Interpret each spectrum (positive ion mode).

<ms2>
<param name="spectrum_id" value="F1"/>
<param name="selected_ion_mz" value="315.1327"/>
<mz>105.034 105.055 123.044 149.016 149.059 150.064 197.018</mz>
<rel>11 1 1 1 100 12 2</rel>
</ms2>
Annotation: Ranked ion formulas (unconfirmed): C17H19N2O4+ 0.30. It comes off at 2.0 min.

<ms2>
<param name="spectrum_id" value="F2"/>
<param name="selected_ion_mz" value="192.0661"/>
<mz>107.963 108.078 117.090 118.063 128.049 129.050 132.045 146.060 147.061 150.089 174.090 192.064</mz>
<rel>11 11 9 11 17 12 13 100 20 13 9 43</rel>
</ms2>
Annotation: Likely formula C10H9NO3 ([M+H]+, ion C10H10NO3+). A better scan would help confirm this. Estimated probability 0.93. It comes off at 2.0 min.
Annotated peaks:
- 192.064 C10H10NO3+ precursor
- 146.060 C9H8NO+ (loss of CH2O2)
- 132.045 C8H6NO+ (loss of C2H4O2)
- 128.049 C9H6N+ (loss of CH2O2 + H2O)
Structure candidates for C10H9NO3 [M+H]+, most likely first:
- 0.20 (2-oxo-2,3-dihydro-1H-indol-3-yl)acetic acid, O=C(O)CC1C(O)=Nc2ccccc21
- 0.06 3-oxo-2,4-dihydro-1H-quinoline-2-carboxylic acid, O=C(O)C1Nc2ccccc2CC1=O
- 0.03 2-oxo-1,2,3,4-tetrahydroquinoline-4-carboxylic acid, O=C(O)C1CC(O)=Nc2ccccc21
- 0.03 5-hydroxyindole-3-acetic acid, O=C(O)Cc1c[nH]c2ccc(O)cc12
- 0.68 other

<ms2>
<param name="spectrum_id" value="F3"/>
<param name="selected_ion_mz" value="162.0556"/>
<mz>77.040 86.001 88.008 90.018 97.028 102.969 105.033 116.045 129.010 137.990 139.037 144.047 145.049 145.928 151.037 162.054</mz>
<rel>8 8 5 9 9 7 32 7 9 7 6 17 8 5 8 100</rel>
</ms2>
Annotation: Ion formula probably C9H8NO2+. A better scan would help confirm this. It comes off at 2.2 min.

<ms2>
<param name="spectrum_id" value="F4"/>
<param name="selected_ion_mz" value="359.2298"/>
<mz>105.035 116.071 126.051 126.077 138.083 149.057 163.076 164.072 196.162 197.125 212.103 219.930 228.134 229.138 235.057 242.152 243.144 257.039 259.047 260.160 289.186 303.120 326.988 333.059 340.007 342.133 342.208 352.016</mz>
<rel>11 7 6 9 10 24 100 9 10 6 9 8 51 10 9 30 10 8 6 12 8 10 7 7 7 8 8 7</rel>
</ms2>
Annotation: Ion formula probably C16H31N4O5+. A better scan would help confirm this. Estimated probability 0.79. It comes off at 2.2 min.
Annotated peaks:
- 289.186 C12H25N4O4+ (loss of C4H6O)
- 260.160 C11H22N3O4+ (loss of C5H9NO)
- 243.144 C10H19N4O3+ (loss of C6H12O2)
- 228.134 C10H18N3O3+ (loss of C6H13NO2)
- 212.103 C9H14N3O3+ (loss of C7H17NO2)
- 197.125 C5H17N4O4+ (loss of C11H14O)
- 163.076 C10H11O2+ (loss of C6H20N4O3)
- 116.071 C5H10NO2+
Structure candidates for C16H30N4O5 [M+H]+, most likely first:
- 0.13 Val-Gln-Leu, CC(C)CC(NC(=O)C(CCC(N)=O)NC(=O)C(N)C(C)C)C(=O)O
- 0.13 Val-Gln-Ile, CCC(C)C(NC(=O)C(CCC(N)=O)NC(=O)C(N)C(C)C)C(=O)O
- 0.05 Gln-Val-Leu, CC(C)CC(NC(=O)C(NC(=O)C(N)CCC(N)=O)C(C)C)C(=O)O
- 0.69 other

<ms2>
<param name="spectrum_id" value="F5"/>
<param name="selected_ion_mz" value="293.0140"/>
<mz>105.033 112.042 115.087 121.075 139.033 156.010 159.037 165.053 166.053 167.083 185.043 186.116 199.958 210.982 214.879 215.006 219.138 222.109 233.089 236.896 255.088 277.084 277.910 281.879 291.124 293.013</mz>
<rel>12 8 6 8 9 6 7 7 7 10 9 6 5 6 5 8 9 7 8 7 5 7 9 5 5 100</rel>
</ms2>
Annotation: Ion formula probably C9H10N4NaO2S2+. A better scan would help confirm this. It comes off at 2.2 min.

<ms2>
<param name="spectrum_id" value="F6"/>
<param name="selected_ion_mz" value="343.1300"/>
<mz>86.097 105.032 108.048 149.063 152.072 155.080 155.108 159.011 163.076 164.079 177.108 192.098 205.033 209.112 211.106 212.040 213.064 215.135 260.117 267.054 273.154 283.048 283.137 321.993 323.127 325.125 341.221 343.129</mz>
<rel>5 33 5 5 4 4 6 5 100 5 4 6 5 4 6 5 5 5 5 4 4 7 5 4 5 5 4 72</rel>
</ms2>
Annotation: Likely formula C18H18N2O5 ([M+H]+, ion C18H19N2O5+). A better scan would help confirm this. Estimated probability 0.73. It comes off at 2.2 min.
Annotated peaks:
- 343.129 C18H19N2O5+ precursor
- 163.076 C10H11O2+ (loss of C8H8N2O3)
- 155.080 C7H11N2O2+ (loss of C11H8O3)
- 86.097 C5H12N+

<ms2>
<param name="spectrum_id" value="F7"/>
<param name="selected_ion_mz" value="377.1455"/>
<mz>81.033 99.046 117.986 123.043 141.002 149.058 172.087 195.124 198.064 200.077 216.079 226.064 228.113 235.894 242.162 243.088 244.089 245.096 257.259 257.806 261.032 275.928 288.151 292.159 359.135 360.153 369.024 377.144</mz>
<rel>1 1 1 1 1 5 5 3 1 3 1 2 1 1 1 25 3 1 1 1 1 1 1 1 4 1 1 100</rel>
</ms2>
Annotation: Likely Riboflavin, Cc1cc2nc3c(=O)[nH]c(=O)nc-3n(CC(O)C(O)C(O)CO)c2cc1C (C17H20N4O6, [M+H]+). Class: Pteridines and derivatives. Estimated probability 0.78. It comes off at 2.3 min.
Annotated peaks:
- 377.144 C17H21N4O6+ precursor
- 359.135 C17H19N4O5+ (loss of H2O)
- 228.113 C13H14N3O+ (loss of C4H7NO5)
- 216.079 C16H10N+ (loss of CH11N3O6)
- 195.124 C9H15N4O+ (loss of C8H6O5)
- 172.087 C10H10N3+
- 123.043 C7H7O2+
- 81.033 C5H5O+
Structure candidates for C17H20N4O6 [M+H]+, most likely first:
- 0.78 Riboflavin, Cc1cc2nc3c(=O)[nH]c(=O)nc-3n(CC(O)C(O)C(O)CO)c2cc1C
- 0.07 Cc1cc2nc3[nH]c(=O)n(CC(O)C(O)C(O)CO)c(=O)c3nc2cc1C
- 0.05 Cc1cc2nc(-c3nnco3)c(=O)n(CC(O)C(O)C(O)CO)c2cc1C
- 0.04 Cc1cccc2c1nc1c(=O)n(C)c(=O)nc-1n2CC(O)C(O)C(O)CO
- 0.06 other

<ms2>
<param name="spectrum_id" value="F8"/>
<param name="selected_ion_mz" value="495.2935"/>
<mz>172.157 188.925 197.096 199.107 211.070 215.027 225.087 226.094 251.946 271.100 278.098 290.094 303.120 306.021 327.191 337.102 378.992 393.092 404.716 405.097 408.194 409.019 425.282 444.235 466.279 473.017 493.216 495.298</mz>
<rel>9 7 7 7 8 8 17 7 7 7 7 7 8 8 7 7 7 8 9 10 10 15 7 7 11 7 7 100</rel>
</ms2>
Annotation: Ion formula probably C28H39N4O4+. A better scan would help confirm this. It comes off at 2.3 min.

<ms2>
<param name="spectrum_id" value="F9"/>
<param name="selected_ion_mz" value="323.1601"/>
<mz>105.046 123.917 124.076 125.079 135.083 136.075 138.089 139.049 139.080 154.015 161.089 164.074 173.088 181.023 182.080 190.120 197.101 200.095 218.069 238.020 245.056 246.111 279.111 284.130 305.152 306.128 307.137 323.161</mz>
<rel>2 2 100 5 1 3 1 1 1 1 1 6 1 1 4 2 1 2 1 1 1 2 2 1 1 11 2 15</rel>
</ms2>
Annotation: Ion formula probably C16H23N2O5+. Estimated probability 0.81. It comes off at 2.3 min.
Annotated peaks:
- 323.161 C16H23N2O5+ precursor
- 182.080 C9H12NO3+ (loss of C7H11NO2)
- 124.076 C7H10NO+ (loss of C9H13NO4)

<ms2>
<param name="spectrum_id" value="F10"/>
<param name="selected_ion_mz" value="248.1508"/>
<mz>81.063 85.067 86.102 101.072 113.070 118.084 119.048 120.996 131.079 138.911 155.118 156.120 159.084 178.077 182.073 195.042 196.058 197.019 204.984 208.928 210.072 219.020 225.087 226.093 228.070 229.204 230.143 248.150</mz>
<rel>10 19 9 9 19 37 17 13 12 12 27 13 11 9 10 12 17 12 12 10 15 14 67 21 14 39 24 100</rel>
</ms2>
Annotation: Ion formula probably C11H22NO5+. A better scan would help confirm this. Some main peaks are unassigned, so the spectrum may be mixed. It comes off at 2.3 min.

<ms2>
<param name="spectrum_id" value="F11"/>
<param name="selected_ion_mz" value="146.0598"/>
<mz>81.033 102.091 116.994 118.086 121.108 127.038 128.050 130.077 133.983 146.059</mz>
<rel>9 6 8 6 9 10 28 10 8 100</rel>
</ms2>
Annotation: Composition C9H8NO+; not identified further. It comes off at 2.4 min.

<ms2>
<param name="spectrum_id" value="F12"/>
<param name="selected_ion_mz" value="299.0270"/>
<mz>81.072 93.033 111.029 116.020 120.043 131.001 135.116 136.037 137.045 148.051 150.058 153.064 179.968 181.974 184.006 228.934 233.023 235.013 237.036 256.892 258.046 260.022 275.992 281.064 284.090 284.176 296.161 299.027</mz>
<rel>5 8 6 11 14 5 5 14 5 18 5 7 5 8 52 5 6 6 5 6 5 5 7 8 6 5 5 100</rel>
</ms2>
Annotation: Likely formula C10H10N4O3S2 ([M+H]+, ion C10H11N4O3S2+). Class: Benzene and substituted derivatives. Estimated probability 0.79. It comes off at 2.4 min.
Annotated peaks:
- 299.027 C10H11N4O3S2+ precursor
- 184.006 C7H6NO3S+ (loss of C3H5N3S)
- 181.974 C7H4NOS2+ (loss of C3H7N3O2)
- 148.051 C7H6N3O+ (loss of C3H5NO2S2)
- 137.045 C5H5N4O+ (loss of C5H6O2S2)
- 93.033 C6H5O+
Structure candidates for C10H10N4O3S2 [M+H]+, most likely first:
- 0.09 Cc1nnc(NS(=O)(=O)c2ccc(NC=O)cc2)s1 (in silico)
- 0.04 4-[(5-methyl-1,3,4-thiadiazol-2-yl)sulfamoyl]benzamide, Cc1nnc(NS(=O)(=O)c2ccc(C(N)=O)cc2)s1
- 0.87 other

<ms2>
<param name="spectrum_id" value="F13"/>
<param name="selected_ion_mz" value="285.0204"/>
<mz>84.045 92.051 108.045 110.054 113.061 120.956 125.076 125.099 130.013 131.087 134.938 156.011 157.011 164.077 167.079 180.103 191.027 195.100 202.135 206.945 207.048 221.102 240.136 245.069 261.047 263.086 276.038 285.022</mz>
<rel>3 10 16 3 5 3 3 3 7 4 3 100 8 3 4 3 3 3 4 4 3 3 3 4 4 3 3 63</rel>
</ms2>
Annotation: [M+H]+ of C10H9ClN4O2S; best candidate, uncertain: Sulfachloropyridazine, Nc1ccc(S(=O)(=O)Nc2ccc(Cl)nn2)cc1. Class: Benzene and substituted derivatives. A better scan would help confirm this. Estimated probability 0.54. It comes off at 2.5 min.
Annotated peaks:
- 285.022 C10H10ClN4O2S+ precursor
- 156.011 C6H6NO2S+ (loss of C4H4ClN3)
- 113.061 C6H9O2+ (loss of C4HClN4S)
- 108.045 C6H6NO+ (loss of C4H4ClN3OS)
- 92.051 C6H6N+ (loss of C4H4ClN3O2S)
Structure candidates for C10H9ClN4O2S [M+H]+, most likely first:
- 0.54 Sulfachloropyridazine, Nc1ccc(S(=O)(=O)Nc2ccc(Cl)nn2)cc1
- 0.33 Sulfaclozine, Nc1ccc(S(=O)(=O)Nc2cncc(Cl)n2)cc1
- 0.03 sulfachlorpyrazine, Nc1ccc(S(=O)(=O)Nc2cnc(Cl)cn2)cc1
- 0.10 other

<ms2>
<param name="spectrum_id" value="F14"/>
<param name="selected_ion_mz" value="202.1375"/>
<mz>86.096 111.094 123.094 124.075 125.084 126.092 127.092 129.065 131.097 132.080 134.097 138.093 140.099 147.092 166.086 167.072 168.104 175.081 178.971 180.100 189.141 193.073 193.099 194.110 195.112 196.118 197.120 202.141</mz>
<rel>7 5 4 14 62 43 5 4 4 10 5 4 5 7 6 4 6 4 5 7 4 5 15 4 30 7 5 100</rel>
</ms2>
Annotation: Small ions: 86.096 C5H12N+. It comes off at 2.6 min.

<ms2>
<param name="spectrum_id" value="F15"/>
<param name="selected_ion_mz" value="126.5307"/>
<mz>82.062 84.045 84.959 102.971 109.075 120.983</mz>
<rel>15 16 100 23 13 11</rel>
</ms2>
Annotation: Reads as inorganic or metal-containing ion. Estimated probability 0.80. It comes off at 2.7 min.

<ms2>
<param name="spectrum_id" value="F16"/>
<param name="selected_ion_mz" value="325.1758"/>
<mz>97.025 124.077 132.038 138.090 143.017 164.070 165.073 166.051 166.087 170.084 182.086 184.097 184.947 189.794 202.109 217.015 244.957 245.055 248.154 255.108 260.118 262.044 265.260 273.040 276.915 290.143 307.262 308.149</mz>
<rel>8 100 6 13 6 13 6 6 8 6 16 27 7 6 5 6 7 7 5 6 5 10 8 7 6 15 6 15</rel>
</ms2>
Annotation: Ion formula probably C16H25N2O5+. Estimated probability 0.54. It comes off at 2.8 min.
Annotated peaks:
- 308.149 C16H22NO5+ (loss of NH3)
- 202.109 C9H16NO4+ (loss of C7H9NO)
- 184.097 C9H14NO3+ (loss of C7H11NO2)
- 166.087 C9H12NO2+ (loss of C7H13NO3)
- 166.051 C8H8NO3+ (loss of C8H17NO2)
- 164.070 C9H10NO2+ (loss of C7H15NO3)
- 124.077 C7H10NO+

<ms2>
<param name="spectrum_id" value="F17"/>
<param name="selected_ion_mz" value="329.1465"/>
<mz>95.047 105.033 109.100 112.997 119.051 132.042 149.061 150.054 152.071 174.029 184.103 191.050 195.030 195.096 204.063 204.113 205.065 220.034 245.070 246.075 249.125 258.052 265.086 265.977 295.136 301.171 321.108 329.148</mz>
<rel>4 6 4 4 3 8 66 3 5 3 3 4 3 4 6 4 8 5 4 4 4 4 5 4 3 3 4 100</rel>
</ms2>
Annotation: Ion formula probably C16H22N2NaO4+. Another ion of the same compound would help confirm this. Estimated probability 0.72. It comes off at 2.8 min.
Annotated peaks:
- 329.148 C16H22N2NaO4+ precursor
- 205.065 C15H9O+ (loss of CH13N2NaO3)
- 204.063 C9H11NNaO3+ (loss of C7H11NO)
- 152.071 C8H10NO2+ (loss of C8H12NNaO2)
- 150.054 C8H8NO2+ (loss of C8H14NNaO2)
- 149.061 C9H9O2+ (loss of C7H13N2NaO2)
- 132.042 C6H7NNaO+ (loss of C10H15NO3)
- 105.033 C7H5O+
- 95.047 C4H8NaO+

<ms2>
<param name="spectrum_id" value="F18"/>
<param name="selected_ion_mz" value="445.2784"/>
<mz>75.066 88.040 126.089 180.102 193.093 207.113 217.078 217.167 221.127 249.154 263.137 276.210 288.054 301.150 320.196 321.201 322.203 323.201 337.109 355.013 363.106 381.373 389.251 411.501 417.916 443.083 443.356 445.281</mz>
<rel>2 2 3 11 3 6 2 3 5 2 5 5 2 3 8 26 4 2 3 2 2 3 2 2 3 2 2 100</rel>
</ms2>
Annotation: Small ions: 88.040 C3H6NO2+. It comes off at 2.9 min.

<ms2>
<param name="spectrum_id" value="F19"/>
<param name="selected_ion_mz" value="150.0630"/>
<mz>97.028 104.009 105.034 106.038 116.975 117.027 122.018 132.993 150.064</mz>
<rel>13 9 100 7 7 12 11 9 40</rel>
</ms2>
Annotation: Composition C9H9O2+; not identified further. What was isolated is the M+1 isotope of that ion. Estimated probability 0.92. It comes off at 2.9 min.

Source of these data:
Species: Homo sapiens
Acquired on: impact
Method: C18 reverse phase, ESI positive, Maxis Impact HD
Time: day 24
Material: feces
Extract: ethanol-water (9:1)
Clinical group: healthy
Study: Malawi Legume Study
Repository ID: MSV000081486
